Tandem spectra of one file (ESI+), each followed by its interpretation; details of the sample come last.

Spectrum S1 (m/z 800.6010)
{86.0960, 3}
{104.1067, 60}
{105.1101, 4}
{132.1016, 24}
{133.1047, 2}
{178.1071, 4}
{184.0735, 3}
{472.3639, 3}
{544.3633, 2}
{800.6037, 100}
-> Best ion formula, uncertain: C48H82NO8+. tR 21.8 min.
Peak formulas, by exact mass: 86.0960: C5H12N+; 104.1067: C5H14NO+; 132.1016: C6H14NO2+; 178.1071: C7H16NO4+; 472.3639: C26H50NO6+; 800.6037: C48H82NO8+ (precursor)

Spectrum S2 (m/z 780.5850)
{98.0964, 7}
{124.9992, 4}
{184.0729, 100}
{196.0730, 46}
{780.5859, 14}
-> Best ion formula, uncertain: C45H83NO7P+. tR 23.8 min.
Peak formulas, by exact mass: 98.0964: C6H12N+; 196.0730: C6H15NO4P+; 780.5859: C45H83NO7P+ (precursor)

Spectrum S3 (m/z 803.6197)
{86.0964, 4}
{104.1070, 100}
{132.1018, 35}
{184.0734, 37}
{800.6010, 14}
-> Small ions: 132.1018 C6H14NO2+, 104.1070 C5H14NO+. Possible markers: 104.1070 (choline). No formula scored well. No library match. tR 23.0 min.

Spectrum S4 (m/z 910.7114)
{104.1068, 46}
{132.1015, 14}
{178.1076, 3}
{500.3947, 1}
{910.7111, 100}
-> Best ion formula, uncertain: C56H96NO8+. tR 22.5 min.
Peak formulas, by exact mass: 104.1068: C5H14NO+; 132.1015: C6H14NO2+; 178.1076: C7H16NO4+; 910.7111: C56H96NO8+ (precursor)

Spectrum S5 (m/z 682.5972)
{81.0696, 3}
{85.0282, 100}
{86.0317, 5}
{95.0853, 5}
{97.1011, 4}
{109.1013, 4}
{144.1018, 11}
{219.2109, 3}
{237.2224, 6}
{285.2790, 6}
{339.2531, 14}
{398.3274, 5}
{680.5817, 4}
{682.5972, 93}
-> Candidate ion formulas, none certain: C41H80NO6+ 0.86. Assuming C41H80NO6+: main product ions: 398.3274 C23H44NO4+, 339.2531 C20H35O4+, 285.2790 C18H37O2+, 109.1013 C8H13+, 97.1011 C7H13+, 95.0853 C7H11+, 85.0282 C4H5O2+. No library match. tR 23.3 min.

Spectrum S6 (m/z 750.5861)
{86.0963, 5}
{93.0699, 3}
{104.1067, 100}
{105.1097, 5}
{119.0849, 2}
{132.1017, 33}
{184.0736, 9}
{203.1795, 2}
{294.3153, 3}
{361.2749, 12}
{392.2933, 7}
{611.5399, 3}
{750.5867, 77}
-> C44H80NO8+; most likely C44H79NO8 as [M+H]+. No structure assigned. Likely class: Glycerolipids. tR 21.7 min.
Peak formulas, by exact mass: 86.0963: C5H12N+; 104.1067: C5H14NO+; 132.1017: C6H14NO2+; 361.2749: C26H35N+•; 392.2933: C27H38NO+; 750.5867: C44H80NO8+ (precursor)

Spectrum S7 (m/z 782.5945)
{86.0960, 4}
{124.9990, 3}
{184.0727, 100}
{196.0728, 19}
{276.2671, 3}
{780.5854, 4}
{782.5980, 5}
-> Best ion formula, uncertain: C45H83NO7P+. tR 23.7 min.

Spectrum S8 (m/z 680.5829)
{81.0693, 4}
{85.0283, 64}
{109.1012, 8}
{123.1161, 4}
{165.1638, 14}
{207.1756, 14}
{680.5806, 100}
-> Small ions: 165.1638 C12H21+, 123.1161 C9H15+, 109.1012 C8H13+, 85.0283 C4H5O2+, 81.0693 C6H9+. No formula scored well. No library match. tR 22.6 min.

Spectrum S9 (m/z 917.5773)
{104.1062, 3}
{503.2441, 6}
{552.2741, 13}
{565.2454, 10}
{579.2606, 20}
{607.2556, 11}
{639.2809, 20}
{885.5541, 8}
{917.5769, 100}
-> Best ion formula, uncertain: C56H77N4O7+. tR 23.3 min.
Peak formulas, by exact mass: 104.1062: C5H14NO+; 552.2741: C35H38NO5+; 565.2454: C33H33N4O5+; 579.2606: C34H35N4O5+; 607.2556: C35H35N4O6+; 639.2809: C36H39N4O7+; 885.5541: C55H73N4O6+ (loss of CH4O); 917.5769: C56H77N4O7+ (precursor)
Chance of each structure for C56H76N4O7 [M+H]+: C=Cc1c(C)c2cc3nc(c4c5nc(cc6[nH]c(cc1[nH]2)c(C)c6CC)C(C)=C5C(=O)OC4(OC)C(=O)OC)C(CCC(=O)OCC=C(C)CCCC(C)CCCC(C)CCCC(C)C)C3C 50%; not listed 50%

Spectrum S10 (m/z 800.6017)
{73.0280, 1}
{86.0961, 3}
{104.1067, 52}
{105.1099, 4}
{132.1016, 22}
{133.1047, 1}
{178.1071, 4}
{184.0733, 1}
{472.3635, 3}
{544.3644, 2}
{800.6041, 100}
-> Best ion formula, uncertain: C48H82NO8+. tR 21.3 min.
Peak formulas, by exact mass: 86.0961: C5H12N+; 104.1067: C5H14NO+; 132.1016: C6H14NO2+; 178.1071: C7H16NO4+; 472.3635: C26H50NO6+; 544.3644: C32H50NO6+; 800.6041: C48H82NO8+ (precursor)

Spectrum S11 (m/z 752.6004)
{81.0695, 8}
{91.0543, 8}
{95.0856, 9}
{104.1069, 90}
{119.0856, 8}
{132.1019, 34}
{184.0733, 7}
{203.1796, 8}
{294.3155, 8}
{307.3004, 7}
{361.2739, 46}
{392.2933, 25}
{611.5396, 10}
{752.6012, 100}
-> Best ion formula, uncertain: C44H82NO8+. tR 23.3 min.
Peak formulas, by exact mass: 81.0695: C6H9+; 91.0543: C7H7+; 95.0856: C7H11+; 104.1069: C5H14NO+; 119.0856: C9H11+; 132.1019: C6H14NO2+; 203.1796: C15H23+; 294.3155: C20H40N+; 361.2739: C23H37O3+; 392.2933: C27H38NO+; 611.5396: C41H71O3+; 752.6012: C44H82NO8+ (precursor)

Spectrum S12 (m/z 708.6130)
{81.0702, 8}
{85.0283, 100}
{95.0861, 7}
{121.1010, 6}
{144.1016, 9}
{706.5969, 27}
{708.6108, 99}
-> Best ion formula, uncertain: C43H82NO6+. A better scan would help confirm this. tR 23.3 min.
Peak formulas, by exact mass: 81.0702: C6H9+; 85.0283: C4H5O2+; 95.0861: C7H11+; 121.1010: C9H13+; 144.1016: C7H14NO2+; 708.6108: C43H82NO6+ (precursor)

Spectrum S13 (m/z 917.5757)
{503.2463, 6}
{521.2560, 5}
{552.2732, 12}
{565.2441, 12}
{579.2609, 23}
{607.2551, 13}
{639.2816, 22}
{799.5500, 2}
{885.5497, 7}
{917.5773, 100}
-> [M+H]+ of C56H76N4O7; a weak lead is C=Cc1c(C)c2cc3nc(c4c5nc(cc6[nH]c(cc1[nH]2)c(C)c6CC)C(C)=C5C(=O)OC4(OC)C(=O)OC)C(CCC(=O)OCC=C(C)CCCC(C)CCCC(C)CCCC(C)C)C3C or something close to it. A better scan would help confirm this. tR 21.8 min.
Peak formulas, by exact mass: 521.2560: C32H33N4O3+; 552.2732: C35H38NO5+; 565.2441: C33H33N4O5+; 579.2609: C34H35N4O5+; 607.2551: C35H35N4O6+; 639.2816: C36H39N4O7+; 885.5497: C55H73N4O6+ (loss of CH4O); 917.5773: C56H77N4O7+ (precursor)
Chance of each structure for C56H76N4O7 [M+H]+: C=Cc1c(C)c2cc3nc(c4c5nc(cc6[nH]c(cc1[nH]2)c(C)c6CC)C(C)=C5C(=O)OC4(OC)C(=O)OC)C(CCC(=O)OCC=C(C)CCCC(C)CCCC(C)CCCC(C)C)C3C 60%; not listed 40%

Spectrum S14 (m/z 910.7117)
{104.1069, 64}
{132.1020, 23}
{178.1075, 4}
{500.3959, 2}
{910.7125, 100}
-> Best ion formula, uncertain: C56H96NO8+. tR 23.0 min.
Peak formulas, by exact mass: 104.1069: C5H14NO+; 132.1020: C6H14NO2+; 178.1075: C7H16NO4+; 910.7125: C56H96NO8+ (precursor)

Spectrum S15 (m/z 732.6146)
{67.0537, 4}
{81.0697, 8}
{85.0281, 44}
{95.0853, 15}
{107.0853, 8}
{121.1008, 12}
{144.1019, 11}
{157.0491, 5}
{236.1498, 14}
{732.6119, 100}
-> Candidate ion formulas, none certain: C45H82NO6+ 0.55. Assuming C45H82NO6+: fragment formulas: 236.1498 C10H22NO5+, 157.0491 C7H9O4+, 121.1008 C9H13+, 107.0853 C8H11+, 95.0853 C7H11+, 85.0281 C4H5O2+, 81.0697 C6H9+, 67.0537 C5H7+. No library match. tR 23.2 min.

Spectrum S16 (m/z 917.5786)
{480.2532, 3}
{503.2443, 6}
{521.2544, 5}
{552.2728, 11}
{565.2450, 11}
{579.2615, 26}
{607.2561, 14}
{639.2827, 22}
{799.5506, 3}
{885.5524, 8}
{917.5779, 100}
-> C56H77N4O7+; most likely C56H76N4O7 as [M+H]+. No structure assigned. Likely class: Tetrapyrroles and derivatives. A better scan would help confirm this. tR 22.3 min.
Peak formulas, by exact mass: 480.2532: C32H34NO3+; 552.2728: C35H38NO5+; 565.2450: C33H33N4O5+; 579.2615: C34H35N4O5+; 607.2561: C35H35N4O6+; 639.2827: C36H39N4O7+; 885.5524: C55H73N4O6+ (loss of CH4O); 917.5779: C56H77N4O7+ (precursor)
Chance of each structure for C56H76N4O7 [M+H]+: C=Cc1c(C)c2cc3nc(c4c5nc(cc6[nH]c(cc1[nH]2)c(C)c6CC)C(C)=C5C(=O)OC4(OC)C(=O)OC)C(CCC(=O)OCC=C(C)CCCC(C)CCCC(C)CCCC(C)C)C3C 29%; C=Cc1c2[nH]c(c1C)C=C1N=C(C(=C(O)C(=O)OC)C3=NC(=CC4=NC(=C2)C(C)=C4CC)C(C)=C3C(=O)OC)C(CCC(=O)OCC=C(C)CCCC(C)CCCC(C)CCCC(C)C)C1C 20%; not listed 51%

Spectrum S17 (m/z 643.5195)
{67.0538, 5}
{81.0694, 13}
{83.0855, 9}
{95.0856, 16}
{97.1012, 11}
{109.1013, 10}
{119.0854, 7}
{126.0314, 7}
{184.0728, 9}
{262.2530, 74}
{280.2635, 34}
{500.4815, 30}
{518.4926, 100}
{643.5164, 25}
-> C36H72N2O5P+; most likely C36H71N2O5P as [M+H]+. No structure assigned. tR 23.9 min.
Peak formulas, by exact mass: 67.0538: C5H7+; 81.0694: C6H9+; 83.0855: C6H11+; 95.0856: C7H11+; 97.1012: C7H13+; 109.1013: C8H13+; 119.0854: C9H11+; 126.0314: C2H9NO3P+; 262.2530: C18H32N+; 280.2635: C18H34NO+; 500.4815: C34H62NO+; 518.4926: C34H64NO2+; 643.5164: C36H72N2O5P+ (precursor)
Chance of each structure for C36H71N2O5P [M+H]+: CCCCCCCCCC=CCCC=CC(O)C(COP(=O)(O)CCN)NC(=O)CCCCCCCCCCCCCCC 35%; not listed 65%

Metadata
Source: Orbicella faveolata
Acquired on: impact II
Study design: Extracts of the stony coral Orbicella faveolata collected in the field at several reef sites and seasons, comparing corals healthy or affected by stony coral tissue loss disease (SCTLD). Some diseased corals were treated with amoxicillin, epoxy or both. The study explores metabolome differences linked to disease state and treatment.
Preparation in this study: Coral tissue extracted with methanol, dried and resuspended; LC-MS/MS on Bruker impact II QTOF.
Time: Fall
Health: SCTLD present
Material: coral tissue extract
Setting: Sand
Study: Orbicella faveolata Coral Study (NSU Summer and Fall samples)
